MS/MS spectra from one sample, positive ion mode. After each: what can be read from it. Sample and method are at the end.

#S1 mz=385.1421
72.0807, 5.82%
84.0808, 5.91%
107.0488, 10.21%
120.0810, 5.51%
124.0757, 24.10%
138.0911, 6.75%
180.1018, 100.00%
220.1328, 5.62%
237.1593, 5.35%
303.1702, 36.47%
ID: Tentative formulas, best first: C17H25N2O6S+ (score 0.53, explains 100%). Top candidate: [M+H]+ of C17H24N2O6S. If C17H25N2O6S+: fragments: 303.1702 C17H23N2O3+, 237.1593 C13H21N2O2+, 220.1328 C13H18NO2+, 180.1018 C10H14NO2+, 138.0911 C8H12NO+, 124.0757 C7H10NO+, 120.0810 C8H10N+, 107.0488 C7H7O+, 84.0808 C5H10N+, 72.0807 C4H10N+. RT 4.5 min.

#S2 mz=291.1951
67.0543, 45.78% "C5H7+"
72.0808, 43.75%
81.0697, 55.57% "C6H9+"
93.0698, 38.82% "C7H9+"
105.0697, 41.48% "C8H9+"
146.0601, 100.00%
166.0863, 60.50%
245.1286, 44.29%
273.1848, 41.97% "C18H25O2+ loss of H2O"
291.1946, 89.84% "C18H27O3+ (precursor)"
ID: The ion is C18H27O3+. RT 4.5 min.

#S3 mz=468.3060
83.0601, 6.81% "C4H7N2+"
95.0604, 10.93% "C5H7N2+"
110.0712, 100.00% "C5H8N3+"
156.0766, 66.36% "C6H10N3O2+"
211.1227, 8.79% "C14H15N2+"
225.1376, 6.38% "C15H17N2+"
285.1592, 18.07%
343.1642, 10.02%
344.1724, 47.68%
468.3058, 43.12% "C24H42N3O6+ (precursor)"
ID: C24H42N3O6+; most likely C24H41N3O6 as [M+H]+. No structure assigned. This scan alone may not settle the call. RT 4.5 min.
Ranked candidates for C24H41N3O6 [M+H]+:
CCCCCCCCC1OOC(CCCCCCCC(=O)NC(Cc2cnc[nH]2)C(=O)O)O1 (in silico) (0.10)
CCCCCC(O)C1CC(O)C(CCCCCCCC(=O)NC(Cc2cnc[nH]2)C(=O)O)O1 (in silico) (0.03)
something else (0.87)

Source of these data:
Source: Mus musculus
MS platform: Q Exactive
Sample: genotype: Baat knockout; material: feces; extract: 70% methanol
Data set: BAAT knockout mouse metabolome
